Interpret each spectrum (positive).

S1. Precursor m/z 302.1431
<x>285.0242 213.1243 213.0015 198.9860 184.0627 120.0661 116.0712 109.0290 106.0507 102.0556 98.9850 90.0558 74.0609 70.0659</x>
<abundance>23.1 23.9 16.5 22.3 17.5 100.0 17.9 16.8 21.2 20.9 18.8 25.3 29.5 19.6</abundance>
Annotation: Small ions: 120.0661 C4H10NO3+, 116.0712 C5H10NO2+, 109.0290 C6H5O2+, 106.0507 C3H8NO3+, 102.0556 C4H8NO2+, 90.0558 C3H8NO2+, 74.0609 C3H8NO+, 70.0659 C4H8N+. Commonly read as 70.0659 (proline immonium), though other structures fit. Observed at 1.5 min.

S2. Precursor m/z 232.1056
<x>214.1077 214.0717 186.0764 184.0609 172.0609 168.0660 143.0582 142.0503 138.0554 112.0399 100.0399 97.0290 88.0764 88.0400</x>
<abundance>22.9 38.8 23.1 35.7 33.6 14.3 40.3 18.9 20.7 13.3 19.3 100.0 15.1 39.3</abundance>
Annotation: Small ions: 138.0554 C7H8NO2+, 112.0399 C5H6NO2+, 100.0399 C4H6NO2+, 97.0290 C5H5O2+, 88.0764 C4H10NO+, 88.0400 C3H6NO2+. Observed at 1.5 min.

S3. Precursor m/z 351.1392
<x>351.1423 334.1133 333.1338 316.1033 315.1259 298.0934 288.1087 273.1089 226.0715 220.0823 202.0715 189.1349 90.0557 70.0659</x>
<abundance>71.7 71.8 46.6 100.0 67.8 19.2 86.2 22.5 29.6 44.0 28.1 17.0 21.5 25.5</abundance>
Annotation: Best ion formula, uncertain: C13H23N2O9+. (p = 0.80). Observed at 1.5 min.
Peak assignments: 70.0659 C4H8N+; 90.0557 C3H8NO2+; 202.0715 C8H12NO5+; 220.0823 C8H14NO6+; 226.0715 C10H12NO5+; 273.1089 C11H17N2O6+ (loss of C2H6O3); 288.1087 C12H18NO7+ (loss of CH5NO2); 298.0934 C13H16NO7+ (loss of 2 H2O + NH3); 316.1033 C13H18NO8+ (loss of H2O + NH3); 351.1423 precursor

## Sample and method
Source given for the study: cereal vinegar sediment (food)
Mass spectrometer: Q Exactive HF-X
Sample metadata: extract: 80% methanol; method: positive mode, HSS T3, Q Exactive HF-X; material: cereal vinegar sediment
Data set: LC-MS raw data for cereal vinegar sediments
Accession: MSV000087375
